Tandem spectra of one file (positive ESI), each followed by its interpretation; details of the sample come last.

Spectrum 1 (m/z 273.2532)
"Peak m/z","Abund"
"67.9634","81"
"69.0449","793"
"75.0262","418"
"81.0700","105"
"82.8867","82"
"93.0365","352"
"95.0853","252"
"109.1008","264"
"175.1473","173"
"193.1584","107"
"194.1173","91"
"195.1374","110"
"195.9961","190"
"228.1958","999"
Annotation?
Best ion formula, uncertain: C15H33N2O2+. Confidence 0.56.
Peak formulas, by exact mass: 69.0449 C3H5N2+ | 81.0700 C6H9+ | 95.0853 C7H11+ | 109.1008 C8H13+ | 228.1958 C13H26NO2+

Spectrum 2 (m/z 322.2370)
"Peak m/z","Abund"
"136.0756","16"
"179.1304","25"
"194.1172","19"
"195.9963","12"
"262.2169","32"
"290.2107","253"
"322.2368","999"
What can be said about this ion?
Tentatively methyl 12-(5-hydroxy-6-methyl-2-pyridinyl)dodecanoate, COC(=O)CCCCCCCCCCCc1ccc(O)c(C)n1 or a related isomer (C19H31NO3, [M+H]+). Confidence 0.50.
Chance of each structure for C19H31NO3 [M+H]+: 0.27 methyl 12-(5-hydroxy-6-methyl-2-pyridinyl)dodecanoate, COC(=O)CCCCCCCCCCCc1ccc(O)c(C)n1 | 0.73 something else
Peak formulas, by exact mass: 136.0756 C8H10NO+ | 194.1172 C11H16NO2+ | 262.2169 C17H28NO+ | 290.2107 C18H28NO2+ | 322.2368 precursor

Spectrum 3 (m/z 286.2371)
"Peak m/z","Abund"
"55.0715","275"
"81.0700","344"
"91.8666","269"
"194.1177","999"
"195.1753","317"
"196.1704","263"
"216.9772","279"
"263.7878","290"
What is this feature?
Best ion formula, uncertain: C16H32NO3+. Some main peaks are unassigned, so the spectrum may be mixed.

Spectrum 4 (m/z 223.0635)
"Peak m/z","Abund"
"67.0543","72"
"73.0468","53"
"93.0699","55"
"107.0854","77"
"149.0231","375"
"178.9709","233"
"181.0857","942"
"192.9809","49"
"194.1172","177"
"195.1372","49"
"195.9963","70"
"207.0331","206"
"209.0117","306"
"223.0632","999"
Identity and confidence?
Small ions: 107.0854 C8H11+, 93.0699 C7H9+, 67.0543 C5H7+.

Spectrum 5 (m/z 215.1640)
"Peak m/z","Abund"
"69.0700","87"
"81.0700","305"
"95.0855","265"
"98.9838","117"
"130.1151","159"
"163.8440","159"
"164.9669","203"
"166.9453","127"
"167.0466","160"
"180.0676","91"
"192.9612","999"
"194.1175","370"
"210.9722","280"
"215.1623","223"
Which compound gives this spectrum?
Best ion formula, uncertain: C12H23O3+. This spectrum alone may not be enough to confirm it. Some main peaks are unassigned, so the spectrum may be mixed.

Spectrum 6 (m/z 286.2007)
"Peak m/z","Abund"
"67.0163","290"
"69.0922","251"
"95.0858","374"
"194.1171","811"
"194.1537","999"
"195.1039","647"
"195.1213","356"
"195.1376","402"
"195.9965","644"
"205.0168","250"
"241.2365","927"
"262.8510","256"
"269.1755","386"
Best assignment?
Best ion formula, uncertain: C15H28NO4+. Some main peaks are unassigned, so the spectrum may be mixed.

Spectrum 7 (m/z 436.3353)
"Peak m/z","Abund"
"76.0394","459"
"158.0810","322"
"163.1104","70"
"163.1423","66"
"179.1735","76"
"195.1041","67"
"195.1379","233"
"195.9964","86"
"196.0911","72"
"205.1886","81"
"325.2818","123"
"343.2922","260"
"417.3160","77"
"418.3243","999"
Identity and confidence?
Mass differences fit H2O to 418.3243. Small ions: 158.0810 C7H12NO3+, 76.0394 C2H6NO2+.

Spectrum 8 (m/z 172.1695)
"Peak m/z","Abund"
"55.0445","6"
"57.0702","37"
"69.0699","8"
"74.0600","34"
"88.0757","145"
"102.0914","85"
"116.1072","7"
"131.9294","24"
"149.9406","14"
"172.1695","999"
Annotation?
Likely Decanamide, CCCCCCCCCC(N)=O (C10H21NO, [M+H]+). Class: Fatty Acyls. Confidence 0.72.
Chance of each structure for C10H21NO [M+H]+: 0.72 Decanamide, CCCCCCCCCC(N)=O | 0.28 something else
Peak formulas, by exact mass: 57.0702 C4H9+ (*CCCC) | 69.0699 C5H9+ | 74.0600 C3H8NO+ | 88.0757 C4H10NO+ (*CCCC(N)=O) | 102.0914 C5H12NO+ (*CCCCC(N)=O) | 116.1072 C6H14NO+ (*CCCCCC(N)=O) | 172.1695 precursor

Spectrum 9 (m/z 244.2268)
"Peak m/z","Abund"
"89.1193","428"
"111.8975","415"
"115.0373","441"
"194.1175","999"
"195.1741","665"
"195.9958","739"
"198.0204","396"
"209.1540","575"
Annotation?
Best ion formula, uncertain: C14H30NO2+. Some main peaks are unassigned, so the spectrum may be mixed.

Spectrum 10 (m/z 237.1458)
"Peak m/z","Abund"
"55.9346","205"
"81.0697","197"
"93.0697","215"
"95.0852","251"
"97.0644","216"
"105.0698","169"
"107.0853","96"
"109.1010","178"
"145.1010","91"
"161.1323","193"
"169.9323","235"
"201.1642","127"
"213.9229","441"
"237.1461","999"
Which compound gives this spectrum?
Best ion formula, uncertain: C12H22NaO3+. This spectrum alone may not be enough to confirm it. Confidence 0.77.
Peak formulas, by exact mass: 81.0697 C6H9+ | 93.0697 C7H9+ | 95.0852 C7H11+ | 97.0644 C6H9O+ | 105.0698 C8H9+ | 107.0853 C8H11+ | 109.1010 C8H13+ | 145.1010 C11H13+ | 161.1323 C12H17+ | 237.1461 precursor

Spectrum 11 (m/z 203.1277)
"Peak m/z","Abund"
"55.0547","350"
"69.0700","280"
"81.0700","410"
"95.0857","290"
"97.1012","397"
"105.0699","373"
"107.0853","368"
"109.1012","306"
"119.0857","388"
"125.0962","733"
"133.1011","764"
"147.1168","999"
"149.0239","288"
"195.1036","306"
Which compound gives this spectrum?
C10H19O4+; most likely C10H18O4 as [M+H]+. No structure assigned. Confidence 0.93.
Chance of each structure for C10H18O4 [M+H]+: 0.30 COC(=O)CCCCCCCC(=O)O | 0.15 Sebacic acid, O=C(O)CCCCCCCCC(=O)O | 0.55 something else
Peak formulas, by exact mass: 55.0547 C4H7+ | 69.0700 C5H9+ | 81.0700 C6H9+ | 95.0857 C7H11+ | 97.1012 C7H13+ | 105.0699 C8H9+ | 107.0853 C8H11+ | 109.1012 C8H13+ | 119.0857 C9H11+ | 125.0962 C8H13O+

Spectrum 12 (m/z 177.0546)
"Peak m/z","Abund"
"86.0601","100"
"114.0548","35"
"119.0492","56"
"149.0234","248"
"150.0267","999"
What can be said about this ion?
Best ion formula, uncertain: C10H9O3+. Some main peaks are unassigned, so the spectrum may be mixed.

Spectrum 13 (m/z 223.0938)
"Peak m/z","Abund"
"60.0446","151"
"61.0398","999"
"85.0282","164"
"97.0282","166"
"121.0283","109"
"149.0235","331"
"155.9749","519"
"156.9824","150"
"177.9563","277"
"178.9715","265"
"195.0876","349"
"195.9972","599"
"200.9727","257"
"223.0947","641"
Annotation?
Small ions: 97.0282 C5H5O2+, 85.0282 C4H5O2+, 60.0446 C2H6NO+.

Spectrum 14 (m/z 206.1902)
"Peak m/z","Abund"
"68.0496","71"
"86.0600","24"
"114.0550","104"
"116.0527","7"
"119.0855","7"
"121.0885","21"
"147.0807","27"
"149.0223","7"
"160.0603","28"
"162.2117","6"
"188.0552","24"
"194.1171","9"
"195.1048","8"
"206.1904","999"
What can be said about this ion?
Small ions: 119.0855 C9H11+, 68.0496 C4H6N+.

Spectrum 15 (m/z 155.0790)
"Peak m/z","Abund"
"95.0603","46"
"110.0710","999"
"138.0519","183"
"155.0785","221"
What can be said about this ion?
Best ion formula, uncertain: C5H12N2NaO2+.

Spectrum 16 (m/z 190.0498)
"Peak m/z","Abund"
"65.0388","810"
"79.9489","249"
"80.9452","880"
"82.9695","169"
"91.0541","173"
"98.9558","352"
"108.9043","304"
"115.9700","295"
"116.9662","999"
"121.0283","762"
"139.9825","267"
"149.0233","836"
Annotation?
Best ion formula, uncertain: C10H8NO3+. This spectrum alone may not be enough to confirm it. Some main peaks are unassigned, so the spectrum may be mixed.

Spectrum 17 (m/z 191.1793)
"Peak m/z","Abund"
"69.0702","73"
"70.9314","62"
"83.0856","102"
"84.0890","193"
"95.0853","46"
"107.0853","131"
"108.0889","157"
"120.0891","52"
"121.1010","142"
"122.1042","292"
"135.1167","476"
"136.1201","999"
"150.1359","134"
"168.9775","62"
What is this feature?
Ion formula C14H23+; adduct and structure open. Some main peaks are unassigned, so the spectrum may be mixed.

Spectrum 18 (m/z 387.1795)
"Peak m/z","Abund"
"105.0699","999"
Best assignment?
Best ion formula, uncertain: C22H27O6+. Confidence 0.86.
Peak formulas, by exact mass: 105.0699 C8H9+

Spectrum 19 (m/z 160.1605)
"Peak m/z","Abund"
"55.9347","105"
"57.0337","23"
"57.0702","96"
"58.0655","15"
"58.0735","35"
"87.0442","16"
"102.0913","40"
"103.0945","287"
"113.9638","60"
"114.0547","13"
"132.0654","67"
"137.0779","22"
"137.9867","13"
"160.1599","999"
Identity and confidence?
No confident match or formula.

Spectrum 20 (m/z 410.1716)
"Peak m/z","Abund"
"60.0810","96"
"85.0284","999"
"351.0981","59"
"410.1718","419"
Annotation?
Small ions: 85.0284 C4H5O2+, 60.0810 C3H10N+. Tentative formulas, best first: C20H29NO6P+ 0.21.

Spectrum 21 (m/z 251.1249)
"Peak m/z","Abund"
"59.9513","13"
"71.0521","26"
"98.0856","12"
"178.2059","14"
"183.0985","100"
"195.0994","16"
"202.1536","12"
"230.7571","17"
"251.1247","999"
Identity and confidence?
Best ion formula, uncertain: C12H20NaO4+. Confidence 0.81.
Peak formulas, by exact mass: 183.0985 C8H16NaO3+ | 195.0994 C9H16NaO3+ | 251.1247 precursor

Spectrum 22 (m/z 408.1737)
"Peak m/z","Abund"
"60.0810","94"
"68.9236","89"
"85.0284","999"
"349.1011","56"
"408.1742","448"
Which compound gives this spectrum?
Small ions: 85.0284 C4H5O2+, 60.0810 C3H10N+.

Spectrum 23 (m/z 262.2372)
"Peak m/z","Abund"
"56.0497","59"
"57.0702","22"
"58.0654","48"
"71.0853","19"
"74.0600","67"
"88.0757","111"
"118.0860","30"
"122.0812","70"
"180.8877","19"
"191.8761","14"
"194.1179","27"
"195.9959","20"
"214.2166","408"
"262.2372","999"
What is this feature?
Tentatively N,N-bis(2-hydroxyethyl)decan-1-amine oxide, CCCCCCCCCC[N+]([O-])(CCO)CCO or a related isomer (C14H31NO3, [M+H]+). Confidence 0.64.
Chance of each structure for C14H31NO3 [M+H]+: 0.64 N,N-bis(2-hydroxyethyl)decan-1-amine oxide, CCCCCCCCCC[N+]([O-])(CCO)CCO | 0.36 something else
Peak formulas, by exact mass: 56.0497 C3H6N+ | 57.0702 C4H9+ | 58.0654 C3H8N+ | 71.0853 C5H11+ | 74.0600 C3H8NO+ | 88.0757 C4H10NO+ | 118.0860 C5H12NO2+ | 122.0812 C4H12NO3+ | 214.2166 C13H28NO+ | 262.2372 precursor

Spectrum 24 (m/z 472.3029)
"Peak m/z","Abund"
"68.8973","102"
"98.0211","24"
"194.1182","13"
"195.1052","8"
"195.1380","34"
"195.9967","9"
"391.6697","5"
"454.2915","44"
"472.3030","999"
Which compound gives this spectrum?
Best ion formula, uncertain: C26H43NNaO5+. Confidence 0.82.
Peak formulas, by exact mass: 98.0211 C2H5NNaO2+ | 194.1182 C11H16NO2+ | 195.1380 C12H19O2+ | 454.2915 C26H41NNaO4+ | 472.3030 precursor

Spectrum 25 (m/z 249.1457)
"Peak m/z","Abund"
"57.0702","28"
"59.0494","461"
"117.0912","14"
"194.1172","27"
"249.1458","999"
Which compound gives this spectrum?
Small ions: 59.0494 C3H7O+, 57.0702 C4H9+.

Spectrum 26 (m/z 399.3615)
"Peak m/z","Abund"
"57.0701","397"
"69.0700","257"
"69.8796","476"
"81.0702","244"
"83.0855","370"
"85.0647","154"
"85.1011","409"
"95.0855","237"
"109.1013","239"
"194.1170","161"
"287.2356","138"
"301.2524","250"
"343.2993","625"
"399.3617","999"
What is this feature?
C28H47O+; most likely C28H46O as [M+H]+. No structure assigned. Class: Steroids and steroid derivatives. Confidence 0.84.
Chance of each structure for C28H46O [M+H]+: 0.34 campesta-7,22E-dien-3beta-ol, CC(C)C(C)C=CC(C)C1CCC2C3=CCC4CC(O)CCC4(C)C3CCC21C | 0.10 CCC(C=CC(C)C1CCC2C1CCC1C2CC=C2CC(O)CCC21C)C(C)C | 0.08 22-Dihydroergocalciferol, C=C1CCC(O)CC1=CC=C1CCCC2(C)C1CCC2C(C)CCC(C)C(C)C | 0.48 something else
Peak formulas, by exact mass: 57.0701 C4H9+ | 69.0700 C5H9+ | 81.0702 C6H9+ | 83.0855 C6H11+ | 85.0647 C5H9O+ | 85.1011 C6H13+ | 95.0855 C7H11+ | 109.1013 C8H13+ | 301.2524 C21H33O+ | 343.2993 C24H39O+ | 399.3617 precursor

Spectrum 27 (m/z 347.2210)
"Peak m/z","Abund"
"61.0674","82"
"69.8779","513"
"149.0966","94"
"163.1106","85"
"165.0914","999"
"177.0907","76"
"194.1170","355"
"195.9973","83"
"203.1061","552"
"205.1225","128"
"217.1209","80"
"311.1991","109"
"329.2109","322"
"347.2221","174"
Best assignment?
C21H31O4+; most likely C21H30O4 as [M+H]+. No structure assigned. Confidence 0.80.
Chance of each structure for C21H30O4 [M+H]+: 0.41 7'-carboxy-alpha-tocotrienol, CC(=CCCC1(C)CCc2c(C)c(O)c(C)c(C)c2O1)CCC(=O)O | 0.15 CCOC(=O)C(C)=CCCC1(C)CCc2c(C)c(O)c(C)c(C)c2O1 | 0.05 CC(=O)Oc1c(C)c(C)c2c(c1C)CCC(C)(CCCC1(C)CO1)O2 | 0.39 something else
Peak formulas, by exact mass: 149.0966 C10H13O+ | 165.0914 C10H13O2+ | 177.0907 C11H13O2+ | 203.1061 C13H15O2+ | 205.1225 C13H17O2+ | 329.2109 C21H29O3+ | 347.2221 precursor

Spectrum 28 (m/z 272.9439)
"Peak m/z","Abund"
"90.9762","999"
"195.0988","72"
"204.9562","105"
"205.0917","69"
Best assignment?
Likely inorganic or metal-containing ion. Confidence 0.80.

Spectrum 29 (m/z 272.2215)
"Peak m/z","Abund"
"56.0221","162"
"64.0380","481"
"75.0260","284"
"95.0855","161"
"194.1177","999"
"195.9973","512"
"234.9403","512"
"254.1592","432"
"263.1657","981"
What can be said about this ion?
Best ion formula, uncertain: C15H30NO3+. Some main peaks are unassigned, so the spectrum may be mixed.
